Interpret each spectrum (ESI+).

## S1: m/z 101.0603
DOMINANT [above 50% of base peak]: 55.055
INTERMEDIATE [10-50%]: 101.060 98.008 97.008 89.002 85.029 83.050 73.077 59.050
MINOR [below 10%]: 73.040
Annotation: Mass differences fit H2O to 83.050, C2H2O to 59.050, CH2O2 to 55.055. Low-mass fragments fit 85.029 C4H5O2+, 83.050 C5H7O+, 73.040 C2H5N2O+. RT = 0.1 min

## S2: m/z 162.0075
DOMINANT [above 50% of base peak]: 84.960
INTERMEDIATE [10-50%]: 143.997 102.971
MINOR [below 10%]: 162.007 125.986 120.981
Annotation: Reads as inorganic or metal-containing ion. RT = 0.8 min

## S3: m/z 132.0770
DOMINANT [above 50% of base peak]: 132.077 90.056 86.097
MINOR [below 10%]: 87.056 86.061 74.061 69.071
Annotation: Likely Creatine, CN(CC(=O)O)C(=N)N (C4H9N3O2, [M+H]+). Class: Carboxylic acids and derivatives. RT = 1.6 min.
Chance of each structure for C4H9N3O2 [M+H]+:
  Creatine, CN(CC(=O)O)C(=N)N, p=87%
  other, p=13%
Assigned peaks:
  132.077 C4H10N3O2+ precursor
  90.056 C3H8NO2+ (loss of CH2N2)
  74.061 C3H8NO+ (loss of CH2N2O)

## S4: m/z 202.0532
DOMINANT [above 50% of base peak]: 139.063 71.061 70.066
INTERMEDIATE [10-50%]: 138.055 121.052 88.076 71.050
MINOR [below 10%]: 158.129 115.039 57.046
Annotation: Tentative composition C8H12NO3S+. This spectrum alone may not be enough to confirm it. RT = 1.6 min.
Assigned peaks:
  139.063 C7H9NO2+•
  138.055 C7H8NO2+ (loss of CH4OS)
  121.052 C7H7NO+•
  115.039 C5H7O3+ (loss of C3H5NS)
  88.076 C4H10NO+
  71.050 C4H7O+
  70.066 C4H8N+

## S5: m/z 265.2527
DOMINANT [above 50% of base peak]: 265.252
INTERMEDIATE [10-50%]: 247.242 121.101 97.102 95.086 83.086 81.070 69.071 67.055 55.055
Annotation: Composition C18H33O+; not identified further. Class: Fatty Acyls. RT = 3.7 min.
Assigned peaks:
  265.252 C18H33O+ precursor
  121.101 C9H13+
  97.102 C7H13+
  95.086 C7H11+
  83.086 C6H11+
  81.070 C6H9+
  69.071 C5H9+
  67.055 C5H7+
  55.055 C4H7+

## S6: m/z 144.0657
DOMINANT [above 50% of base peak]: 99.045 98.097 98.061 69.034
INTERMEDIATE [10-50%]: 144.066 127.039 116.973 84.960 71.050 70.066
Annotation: Composition C6H10NO3+; not identified further. RT = 4.5 min.
Assigned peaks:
  144.066 C6H10NO3+ precursor
  127.039 C6H7O3+ (loss of NH3)
  99.045 C5H7O2+ (loss of CH3NO)
  98.061 C5H8NO+ (loss of CH2O2)
  71.050 C4H7O+ (loss of C2H3NO2)
  70.066 C4H8N+ (loss of C2H2O3)
  69.034 C4H5O+ (loss of C2H5NO2)

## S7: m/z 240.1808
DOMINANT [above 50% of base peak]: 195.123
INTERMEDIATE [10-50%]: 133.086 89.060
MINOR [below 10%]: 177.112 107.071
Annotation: Likely 3,6,9,12-Tetraoxatetradecan-1-ol, CCOCCOCCOCCOCCO (C10H22O5, [M+NH4]+). Class: Organooxygen compounds. RT = 4.9 min.
Chance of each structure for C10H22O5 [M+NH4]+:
  3,6,9,12-Tetraoxatetradecan-1-ol, CCOCCOCCOCCOCCO, p=73%
  other, p=27%
Assigned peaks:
  195.123 C8H19O5+ (loss of C2H7N)
  177.112 C8H17O4+ (loss of C2H9NO)
  107.071 C4H11O3+ (*OCCOCCO)
  89.060 C4H9O2+

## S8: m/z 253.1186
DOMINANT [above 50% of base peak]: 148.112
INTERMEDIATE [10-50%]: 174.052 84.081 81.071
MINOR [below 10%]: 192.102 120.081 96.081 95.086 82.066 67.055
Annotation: Tentative composition C12H17N2O4+. RT = 4.9 min.
Assigned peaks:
  192.102 C11H14NO2+ (loss of CH3NO2)
  148.112 C10H14N+
  120.081 C8H10N+
  96.081 C6H10N+
  95.086 C7H11+
  84.081 C5H10N+
  82.066 C5H8N+
  81.071 C6H9+
  67.055 C5H7+

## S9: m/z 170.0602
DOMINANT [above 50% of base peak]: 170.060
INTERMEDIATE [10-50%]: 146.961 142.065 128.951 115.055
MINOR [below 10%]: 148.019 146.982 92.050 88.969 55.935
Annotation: Composition C11H8NO+; not identified further. Possibly formed in the source. RT = 5.0 min

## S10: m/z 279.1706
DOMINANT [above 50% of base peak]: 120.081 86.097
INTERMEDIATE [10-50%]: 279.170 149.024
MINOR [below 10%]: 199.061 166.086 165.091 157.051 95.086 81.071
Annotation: [M+H]+ of C15H22N2O3; a weak lead is H-Ile-Phe, CCC(C)C(N)C(=O)NC(Cc1ccccc1)C(=O)O or something close to it. Class: Carboxylic acids and derivatives. RT = 5.3 min.
Chance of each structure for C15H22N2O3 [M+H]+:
  H-Leu-Phe-OH, CC(C)CC(N)C(=O)NC(Cc1ccccc1)C(=O)O, p=12%
  H-Phe-Leu-OH, CC(C)CC(NC(=O)C(N)Cc1ccccc1)C(=O)O, p=6%
  H-Ile-Phe, CCC(C)C(N)C(=O)NC(Cc1ccccc1)C(=O)O, p=5%
  Phenylalanylisoleucine, CCC(C)C(NC(=O)C(N)Cc1ccccc1)C(=O)O, p=3%
  other, p=74%
Assigned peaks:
  279.170 C15H23N2O3+ precursor
  166.086 C9H12NO2+
  165.091 C10H13O2+
  149.024 C8H5O3+
  120.081 C8H10N+
  86.097 C5H12N+
  81.071 C6H9+

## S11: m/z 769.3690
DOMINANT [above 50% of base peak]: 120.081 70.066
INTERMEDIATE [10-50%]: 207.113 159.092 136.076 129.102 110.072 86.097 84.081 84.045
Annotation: Low-mass fragments fit 136.076 C8H10NO+, 129.102 C6H13N2O+, 120.081 C8H10N+, 110.072 C5H8N3+, 86.097 C5H12N+, 84.081 C5H10N+, 84.045 C4H6NO+, 70.066 C4H8N+. Often a marker: 136.076 (tyrosine immonium), 120.081 (phenylalanine immonium), 110.072 (histidine immonium); isomers are possible. RT = 5.6 min

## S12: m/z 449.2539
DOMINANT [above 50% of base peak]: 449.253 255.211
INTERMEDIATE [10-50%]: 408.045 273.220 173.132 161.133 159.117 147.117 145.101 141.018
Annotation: Composition C25H37O7+; not identified further. RT = 5.7 min

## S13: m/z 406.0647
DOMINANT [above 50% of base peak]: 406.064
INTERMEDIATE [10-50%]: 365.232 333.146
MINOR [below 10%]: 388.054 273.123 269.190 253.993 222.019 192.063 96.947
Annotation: Tentative composition C16H15F2N3NaO4S+. RT = 5.7 min

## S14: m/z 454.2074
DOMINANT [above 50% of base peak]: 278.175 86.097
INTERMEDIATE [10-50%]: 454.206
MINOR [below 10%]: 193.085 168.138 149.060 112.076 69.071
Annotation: Likely formula C22H31NO9 ([M+H]+, ion C22H32NO9+). RT = 5.7 min

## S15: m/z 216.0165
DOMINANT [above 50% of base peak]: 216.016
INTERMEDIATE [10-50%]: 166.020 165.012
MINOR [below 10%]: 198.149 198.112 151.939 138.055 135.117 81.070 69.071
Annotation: No confident match or formula. RT = 5.8 min

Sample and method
Organism or sample type: Homo sapiens
Study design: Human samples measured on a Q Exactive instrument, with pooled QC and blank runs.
Sample: method: Q Exactive
Data set: data grenoble-08-06-2020-blabla
Keywords: chu
Accession: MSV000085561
